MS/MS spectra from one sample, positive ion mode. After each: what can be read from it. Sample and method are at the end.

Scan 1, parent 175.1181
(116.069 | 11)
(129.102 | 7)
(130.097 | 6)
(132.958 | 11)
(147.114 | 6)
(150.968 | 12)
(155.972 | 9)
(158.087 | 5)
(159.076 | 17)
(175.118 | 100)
Tentative composition C6H15N4O2+. A better scan would help confirm this. Retention 50 s.

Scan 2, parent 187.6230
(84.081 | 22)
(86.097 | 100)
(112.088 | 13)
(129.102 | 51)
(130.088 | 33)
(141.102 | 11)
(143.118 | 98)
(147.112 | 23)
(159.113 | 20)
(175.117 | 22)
No confident formula. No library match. Retention 50 s.

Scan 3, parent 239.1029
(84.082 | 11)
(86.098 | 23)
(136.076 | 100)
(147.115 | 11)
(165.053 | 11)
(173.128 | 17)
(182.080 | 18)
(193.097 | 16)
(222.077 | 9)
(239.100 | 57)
Tentatively Gly-Tyr, NCC(=O)NC(Cc1ccc(O)cc1)C(=O)O or a related isomer (C11H14N2O4, [M+H]+). Class: Carboxylic acids and derivatives. Retention 50 s.
Candidates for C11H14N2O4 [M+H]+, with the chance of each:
- Gly-Tyr, NCC(=O)NC(Cc1ccc(O)cc1)C(=O)O, p=26%
- something else, p=74%
Annotated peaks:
- 239.100 C11H15N2O4+ (precursor)
- 222.077 C11H12NO4+ loss of NH3
- 193.097 C10H13N2O2+ loss of CH2O2
- 182.080 C9H12NO3+ loss of C2H3NO
- 165.053 C9H9O3+ loss of C2H6N2O
- 136.076 C8H10NO+

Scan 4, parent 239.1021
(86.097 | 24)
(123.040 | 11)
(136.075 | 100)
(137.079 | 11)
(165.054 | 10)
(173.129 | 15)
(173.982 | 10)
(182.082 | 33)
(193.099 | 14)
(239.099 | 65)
Candidate ion formulas, none certain: C11H15N2O4+ (57% of fragment height). The first would be C11H14N2O4 as [M+H]+. Under C11H15N2O4+: fragments: 182.082 C9H12NO3+, 165.054 C9H9O3+, 136.075 C8H10NO+, 123.040 C2H7N2O4+, 86.097 C5H12N+. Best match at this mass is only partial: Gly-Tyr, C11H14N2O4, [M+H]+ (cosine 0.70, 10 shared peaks). Retention 51 s.

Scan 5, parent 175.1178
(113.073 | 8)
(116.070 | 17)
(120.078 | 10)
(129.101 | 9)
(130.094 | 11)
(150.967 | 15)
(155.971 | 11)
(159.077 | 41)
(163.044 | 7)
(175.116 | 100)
Low-mass fragments fit 116.070 C5H10NO2+. No confident formula. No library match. Retention 51 s.

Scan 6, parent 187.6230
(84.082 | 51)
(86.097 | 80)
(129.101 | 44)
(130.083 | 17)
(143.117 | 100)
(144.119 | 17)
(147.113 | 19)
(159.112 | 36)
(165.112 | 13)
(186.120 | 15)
No confident formula. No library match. Retention 51 s.

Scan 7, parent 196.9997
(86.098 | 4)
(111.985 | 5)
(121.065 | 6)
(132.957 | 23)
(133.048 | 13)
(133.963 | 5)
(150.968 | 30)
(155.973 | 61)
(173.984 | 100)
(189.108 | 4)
Reads as inorganic or metal-containing ion. Retention 51 s.

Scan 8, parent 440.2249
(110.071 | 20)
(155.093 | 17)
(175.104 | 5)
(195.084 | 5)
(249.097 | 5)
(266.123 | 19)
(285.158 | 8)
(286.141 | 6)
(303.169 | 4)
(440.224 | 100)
Tentative composition C18H30N7O6+. A better scan would help confirm this. Retention 53 s.
Annotated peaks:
- 440.224 C18H30N7O6+ (precursor)
- 266.123 C11H16N5O3+
- 249.097 C11H13N4O3+
- 155.093 C6H11N4O+
- 110.071 C5H8N3+

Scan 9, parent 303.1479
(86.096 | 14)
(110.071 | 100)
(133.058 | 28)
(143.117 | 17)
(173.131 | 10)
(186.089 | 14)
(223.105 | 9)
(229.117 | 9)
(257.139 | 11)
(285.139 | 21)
Mass differences fit H2O to 285.139. Low-mass fragments fit 86.096 C5H12N+. No confident formula. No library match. Retention 53 s.

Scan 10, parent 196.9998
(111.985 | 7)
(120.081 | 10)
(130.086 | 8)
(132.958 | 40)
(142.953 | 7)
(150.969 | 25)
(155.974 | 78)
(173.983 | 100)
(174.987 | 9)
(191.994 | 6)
Reads as inorganic or metal-containing ion. Retention 53 s.

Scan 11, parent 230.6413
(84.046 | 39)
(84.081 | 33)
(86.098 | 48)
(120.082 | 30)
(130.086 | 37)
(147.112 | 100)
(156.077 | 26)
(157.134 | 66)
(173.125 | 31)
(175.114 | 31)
No confident formula. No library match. Retention 53 s.

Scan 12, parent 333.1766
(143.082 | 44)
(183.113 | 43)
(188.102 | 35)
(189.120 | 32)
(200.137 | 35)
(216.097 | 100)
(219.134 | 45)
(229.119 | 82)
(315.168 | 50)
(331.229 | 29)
No confident formula. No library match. Retention 54 s.

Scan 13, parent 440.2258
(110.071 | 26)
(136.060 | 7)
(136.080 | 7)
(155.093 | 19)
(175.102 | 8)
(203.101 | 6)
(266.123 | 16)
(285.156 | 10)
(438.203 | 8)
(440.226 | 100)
Tentative composition C18H30N7O6+. A better scan would help confirm this. Retention 54 s.
Annotated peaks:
- 440.226 C18H30N7O6+ (precursor)
- 266.123 C11H16N5O3+
- 203.101 C8H15N2O4+
- 155.093 C6H11N4O+
- 110.071 C5H8N3+

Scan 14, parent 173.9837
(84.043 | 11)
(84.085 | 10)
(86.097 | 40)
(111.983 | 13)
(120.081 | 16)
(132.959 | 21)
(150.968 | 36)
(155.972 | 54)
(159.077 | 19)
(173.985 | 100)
Tentative composition C5H4NO4S+. A better scan would help confirm this. Retention 55 s.

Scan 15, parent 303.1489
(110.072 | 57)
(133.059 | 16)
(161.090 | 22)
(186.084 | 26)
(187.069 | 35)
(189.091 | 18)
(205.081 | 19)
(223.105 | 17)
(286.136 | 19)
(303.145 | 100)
No confident formula. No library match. Retention 55 s.

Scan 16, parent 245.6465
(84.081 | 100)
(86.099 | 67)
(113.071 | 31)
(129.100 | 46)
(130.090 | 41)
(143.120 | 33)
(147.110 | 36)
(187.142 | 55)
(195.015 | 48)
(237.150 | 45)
No confident formula. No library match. Retention 55 s.

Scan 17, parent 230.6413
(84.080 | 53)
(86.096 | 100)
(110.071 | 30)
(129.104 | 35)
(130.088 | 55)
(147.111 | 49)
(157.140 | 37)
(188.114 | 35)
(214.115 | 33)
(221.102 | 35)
No confident formula. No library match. Retention 55 s.

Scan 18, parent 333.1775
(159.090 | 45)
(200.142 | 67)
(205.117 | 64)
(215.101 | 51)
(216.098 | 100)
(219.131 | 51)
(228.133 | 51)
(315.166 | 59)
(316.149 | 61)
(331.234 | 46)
Mass differences fit NH3 to 316.149, H2O to 315.166. Candidate ion formulas, none certain: C16H26N2NaO4+ (82% of fragment height); C13H25N4O6+ (82% of fragment height). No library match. Retention 56 s.

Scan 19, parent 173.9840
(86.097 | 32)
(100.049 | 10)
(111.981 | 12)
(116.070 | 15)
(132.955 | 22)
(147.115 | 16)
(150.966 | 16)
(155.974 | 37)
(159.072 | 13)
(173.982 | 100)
Mass differences fit H2O to 155.974. No confident formula. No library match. Retention 57 s.

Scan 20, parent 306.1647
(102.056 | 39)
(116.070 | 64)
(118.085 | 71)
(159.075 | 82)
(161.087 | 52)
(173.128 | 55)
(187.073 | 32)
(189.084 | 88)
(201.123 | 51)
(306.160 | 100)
Low-mass fragments fit 118.085 C5H12NO2+, 116.070 C5H10NO2+, 102.056 C4H8NO2+. No confident formula. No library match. Retention 57 s.

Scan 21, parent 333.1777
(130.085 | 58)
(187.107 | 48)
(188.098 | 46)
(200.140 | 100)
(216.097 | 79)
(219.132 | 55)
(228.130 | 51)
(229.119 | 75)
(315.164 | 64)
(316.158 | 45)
Candidate ion formulas, none certain: C16H26N2NaO4+ (72% of fragment height). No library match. Retention 57 s.

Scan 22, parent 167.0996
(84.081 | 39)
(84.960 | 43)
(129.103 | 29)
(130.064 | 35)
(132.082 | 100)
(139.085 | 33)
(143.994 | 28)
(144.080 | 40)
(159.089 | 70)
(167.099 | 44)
No confident formula. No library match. Retention 58 s.

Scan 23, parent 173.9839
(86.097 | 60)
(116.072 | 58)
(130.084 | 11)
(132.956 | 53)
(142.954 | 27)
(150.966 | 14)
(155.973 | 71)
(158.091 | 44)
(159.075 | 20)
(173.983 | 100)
Mass differences fit H2O to 155.973. No confident formula. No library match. Retention 58 s.

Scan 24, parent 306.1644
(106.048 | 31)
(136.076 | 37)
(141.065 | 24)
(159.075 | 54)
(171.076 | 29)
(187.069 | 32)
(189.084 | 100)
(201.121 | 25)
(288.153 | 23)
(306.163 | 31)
The ion is C12H24N3O6+. A better scan would help confirm this. Retention 59 s.

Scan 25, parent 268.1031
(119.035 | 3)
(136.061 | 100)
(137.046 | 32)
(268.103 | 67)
[M+H]+ of C10H13N5O4, probably Adenosine, Nc1ncnc2c1ncn2C1OC(CO)C(O)C1O. Class: Purine nucleosides. Retention 59 s.
Candidates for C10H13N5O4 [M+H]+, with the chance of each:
- Adenosine, Nc1ncnc2c1ncn2C1OC(CO)C(O)C1O, p=84%
- something else, p=16%
Annotated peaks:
- 268.103 C10H14N5O4+ (precursor)
- 137.046 C5H5N4O+
- 136.061 C5H6N5+ protonated adenine

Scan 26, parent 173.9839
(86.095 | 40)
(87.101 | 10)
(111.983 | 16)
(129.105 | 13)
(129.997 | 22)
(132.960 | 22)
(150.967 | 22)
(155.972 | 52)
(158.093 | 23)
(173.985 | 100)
Tentative composition C5H4NO4S+. A better scan would help confirm this. Retention 60 s.

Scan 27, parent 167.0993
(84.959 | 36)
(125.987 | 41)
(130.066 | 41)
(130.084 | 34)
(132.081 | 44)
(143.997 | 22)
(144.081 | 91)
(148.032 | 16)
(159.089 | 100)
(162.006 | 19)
No confident formula. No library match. Retention 60 s.

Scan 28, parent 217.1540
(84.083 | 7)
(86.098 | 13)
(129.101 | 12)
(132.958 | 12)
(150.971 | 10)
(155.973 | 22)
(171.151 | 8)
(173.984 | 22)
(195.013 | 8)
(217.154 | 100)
The ion is C10H21N2O3+. A better scan would help confirm this. Retention 60 s.

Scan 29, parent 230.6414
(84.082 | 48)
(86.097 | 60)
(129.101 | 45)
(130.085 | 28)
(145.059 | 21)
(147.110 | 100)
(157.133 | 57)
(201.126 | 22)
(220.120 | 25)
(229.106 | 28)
No confident formula. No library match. Retention 60 s.

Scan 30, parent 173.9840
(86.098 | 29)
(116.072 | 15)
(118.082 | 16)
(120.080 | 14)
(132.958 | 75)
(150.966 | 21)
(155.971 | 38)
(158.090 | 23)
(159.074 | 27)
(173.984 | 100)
Tentative composition C5H4NO4S+. A better scan would help confirm this. Retention 61 s.

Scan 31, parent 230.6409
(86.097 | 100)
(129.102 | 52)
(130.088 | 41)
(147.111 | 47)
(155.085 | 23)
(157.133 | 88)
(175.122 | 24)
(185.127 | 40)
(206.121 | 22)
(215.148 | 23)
No confident formula. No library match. Retention 61 s.

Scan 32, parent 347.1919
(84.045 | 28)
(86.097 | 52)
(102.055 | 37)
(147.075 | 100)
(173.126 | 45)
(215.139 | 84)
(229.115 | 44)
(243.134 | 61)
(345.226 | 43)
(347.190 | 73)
Tentative composition C14H27N4O6+. Retention 62 s.
Candidates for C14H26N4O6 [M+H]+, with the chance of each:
- Ser-Ile-Gln, CCC(C)C(NC(=O)C(N)CO)C(=O)NC(CCC(N)=O)C(=O)O, p=7%
- Leu-Ser-Gln, CC(C)CC(N)C(=O)NC(CO)C(=O)NC(CCC(N)=O)C(=O)O, p=6%
- Ser-Leu-Gln, CC(C)CC(NC(=O)C(N)CO)C(=O)NC(CCC(N)=O)C(=O)O, p=5%
- CC(C)CC(NC(=O)C(N)CO)C(=O)NC(CCC(=O)O)C(N)=O (in silico), p=4%
- something else, p=78%
Annotated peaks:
- 347.190 C14H27N4O6+ (precursor)
- 243.134 C11H19N2O4+
- 229.115 C5H17N4O6+
- 215.139 C10H19N2O3+
- 147.075 C5H11N2O3+
- 102.055 C4H8NO2+
- 86.097 C5H12N+
- 84.045 C4H6NO+

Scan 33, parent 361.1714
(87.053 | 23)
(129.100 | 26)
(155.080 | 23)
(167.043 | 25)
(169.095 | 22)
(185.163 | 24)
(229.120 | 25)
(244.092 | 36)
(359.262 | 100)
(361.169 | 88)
No confident formula. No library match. Retention 62 s.

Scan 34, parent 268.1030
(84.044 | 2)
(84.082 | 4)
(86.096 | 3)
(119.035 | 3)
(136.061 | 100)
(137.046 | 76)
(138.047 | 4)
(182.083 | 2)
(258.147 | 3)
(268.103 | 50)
[M+H]+ of C10H13N5O4, probably Adenosine, Nc1ncnc2c1ncn2C1OC(CO)C(O)C1O. Class: Purine nucleosides. Retention 63 s.
Candidates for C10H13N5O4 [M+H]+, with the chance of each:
- Adenosine, Nc1ncnc2c1ncn2C1OC(CO)C(O)C1O, p=81%
- something else, p=19%
Annotated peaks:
- 268.103 C10H14N5O4+ (precursor)
- 137.046 C5H5N4O+
- 136.061 C5H6N5+ protonated adenine

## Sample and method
Species: Mus musculus
Instrument: maXis
Study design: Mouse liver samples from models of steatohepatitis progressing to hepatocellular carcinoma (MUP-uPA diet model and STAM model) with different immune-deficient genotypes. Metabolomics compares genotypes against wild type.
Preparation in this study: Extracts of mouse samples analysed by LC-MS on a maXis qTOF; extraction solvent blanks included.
Model: MUP-uPA
Genotype: wild type
Study: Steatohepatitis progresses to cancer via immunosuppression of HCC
